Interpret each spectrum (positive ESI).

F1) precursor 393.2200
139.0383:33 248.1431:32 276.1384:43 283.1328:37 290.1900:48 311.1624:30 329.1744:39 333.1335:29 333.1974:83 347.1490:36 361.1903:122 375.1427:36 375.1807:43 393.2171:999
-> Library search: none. Formula: undetermined. By mass alone: 139.0383 C7H7O3+. It comes off at 362 s.

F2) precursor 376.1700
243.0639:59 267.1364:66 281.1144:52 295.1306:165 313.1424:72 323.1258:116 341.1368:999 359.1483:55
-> Best ion formula, uncertain: C21H24F2NO3+. It comes off at 387 s.

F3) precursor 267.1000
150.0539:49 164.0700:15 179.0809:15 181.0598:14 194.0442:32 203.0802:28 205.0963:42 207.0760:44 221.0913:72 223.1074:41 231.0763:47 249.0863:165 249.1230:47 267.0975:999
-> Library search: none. Formula: undetermined. It comes off at 53 s.

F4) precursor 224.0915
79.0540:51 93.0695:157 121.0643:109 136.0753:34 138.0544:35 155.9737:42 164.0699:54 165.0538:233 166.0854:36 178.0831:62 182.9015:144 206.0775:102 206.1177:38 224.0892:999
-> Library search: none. Formula: undetermined. Neutral losses: C2H4O2 to 164.0699. By mass alone: 138.0544 C7H8NO2+, 136.0753 C8H10NO+, 121.0643 C8H9O+, 93.0695 C7H9+, 79.0540 C6H7+. It comes off at 39 s.

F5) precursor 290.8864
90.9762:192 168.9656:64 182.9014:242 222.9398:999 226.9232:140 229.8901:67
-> Reads as inorganic or metal-containing ion. Confidence 0.65. It comes off at 36 s.

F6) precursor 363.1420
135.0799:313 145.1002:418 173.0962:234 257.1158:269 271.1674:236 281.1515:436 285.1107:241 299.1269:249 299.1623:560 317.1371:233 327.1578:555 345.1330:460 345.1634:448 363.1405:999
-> The ion is C19H23O7+. Confidence 0.99. It comes off at 304 s.
Assigned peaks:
135.0799 C9H11O+
145.1002 C11H13+
173.0962 C12H13O+
257.1158 C16H17O3+
285.1107 C17H17O4+ (C2H6O3 lost)
299.1269 C18H19O4+ (CH2O2 + H2O lost)
317.1371 C18H21O5+ (CH2O2 lost)
345.1330 C19H21O6+ (H2O lost)
363.1405 precursor

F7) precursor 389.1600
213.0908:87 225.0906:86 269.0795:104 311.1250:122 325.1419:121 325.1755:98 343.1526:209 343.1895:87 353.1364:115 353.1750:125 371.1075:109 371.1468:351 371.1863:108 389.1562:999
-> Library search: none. Formula: undetermined. It comes off at 369 s.

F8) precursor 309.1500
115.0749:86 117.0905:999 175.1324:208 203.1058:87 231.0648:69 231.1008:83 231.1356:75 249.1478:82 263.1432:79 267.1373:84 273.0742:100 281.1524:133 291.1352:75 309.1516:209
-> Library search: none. Ranked ion formulas (unconfirmed): C17H25O3S+ 0.22. By mass alone: 117.0905 C6H13O2+, 115.0749 C6H11O2+. It comes off at 328 s.

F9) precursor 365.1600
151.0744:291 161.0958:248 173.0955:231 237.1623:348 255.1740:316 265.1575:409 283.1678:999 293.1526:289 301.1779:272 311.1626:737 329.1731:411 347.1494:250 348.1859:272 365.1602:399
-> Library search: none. Formula: undetermined. Neutral losses: H2O to 347.1494. It comes off at 291 s.

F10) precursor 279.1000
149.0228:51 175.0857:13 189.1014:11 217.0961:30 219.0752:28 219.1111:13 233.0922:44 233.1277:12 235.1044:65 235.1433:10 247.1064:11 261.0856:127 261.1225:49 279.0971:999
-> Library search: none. Formula: undetermined. It comes off at 41 s.

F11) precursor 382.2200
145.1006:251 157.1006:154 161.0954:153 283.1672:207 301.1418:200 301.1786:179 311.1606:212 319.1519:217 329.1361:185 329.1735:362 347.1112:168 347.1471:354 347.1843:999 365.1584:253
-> Likely formula C20H28O6 ([M+NH4]+, ion C20H32NO6+). Confidence 0.73. It comes off at 315 s.
Ranked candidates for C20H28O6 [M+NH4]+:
15% CC1C(=O)C23CC1CCC2C12COC(O)C1C(C)(C)C(O)CC2OC3=O
8% Epinodosinol, C=C1C2CC(O)C3C(C2)(C(=O)OC2CCC(C)(C)C4C(O)OCC243)C1O
77% something else
Assigned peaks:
145.1006 C11H13+
157.1006 C12H13+
161.0954 C11H13O+
283.1672 C19H23O2+ (CH9NO4 lost)
301.1418 C18H21O4+ (C2H11NO2 lost)
301.1786 C19H25O3+ (CH7NO3 lost)
319.1519 C18H23O5+ (C2H9NO lost)
329.1735 C20H25O4+ (2 H2O + NH3 lost)
347.1843 C20H27O5+ (H2O + NH3 lost)

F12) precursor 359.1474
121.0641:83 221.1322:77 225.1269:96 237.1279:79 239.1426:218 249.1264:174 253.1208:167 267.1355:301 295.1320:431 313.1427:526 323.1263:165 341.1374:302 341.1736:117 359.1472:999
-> The ion is C20H23O6+. Confidence 1.00. It comes off at 353 s.
Ranked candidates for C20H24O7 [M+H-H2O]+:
27% Ailanthone, C=C1C(O)C2(O)OCC34C(CC5C(C)=CC(=O)C(O)C5(C)C23)OC(=O)CC14
73% something else
Assigned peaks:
121.0641 C8H9O+
221.1322 C17H17+
225.1269 C16H17O+
239.1426 C17H19O+
249.1264 C18H17O+
253.1208 C17H17O2+
295.1320 C19H19O3+ (CH2O2 + H2O lost)
313.1427 C19H21O4+ (CH2O2 lost)
323.1263 C20H19O4+ (2 H2O lost)
341.1374 C20H21O5+ (H2O lost)
359.1472 precursor

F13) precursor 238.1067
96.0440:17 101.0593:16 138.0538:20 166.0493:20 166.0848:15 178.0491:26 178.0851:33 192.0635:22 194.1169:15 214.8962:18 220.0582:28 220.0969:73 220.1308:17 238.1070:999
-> Best ion formula, uncertain: C12H16NO4+. It comes off at 43 s.

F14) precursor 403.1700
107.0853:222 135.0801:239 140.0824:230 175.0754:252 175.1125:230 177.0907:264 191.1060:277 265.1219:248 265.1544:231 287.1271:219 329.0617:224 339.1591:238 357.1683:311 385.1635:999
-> Best ion formula, uncertain: C20H28NaO7+. Confidence 0.81. It comes off at 358 s.
Assigned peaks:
107.0853 C8H11+
135.0801 C9H11O+
175.0754 C11H11O2+
177.0907 C11H13O2+
191.1060 C12H15O2+
265.1219 C18H17O2+
265.1544 C17H22NaO+
287.1271 C17H19O4+

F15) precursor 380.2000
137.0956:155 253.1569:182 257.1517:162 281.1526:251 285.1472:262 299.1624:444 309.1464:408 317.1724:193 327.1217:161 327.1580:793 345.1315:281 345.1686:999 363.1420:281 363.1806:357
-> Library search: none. Formula: undetermined. By mass alone: 137.0956 C9H13O+. It comes off at 360 s.

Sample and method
Source given for the study: environmental samples
MS platform: Q Exactive
Setting: Amazon rain-forest soil
Extract: solid phase extraction (PPL), methanol
Method: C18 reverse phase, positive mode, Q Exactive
Material: soil dissolved organic matter
Data set: Soil DOM
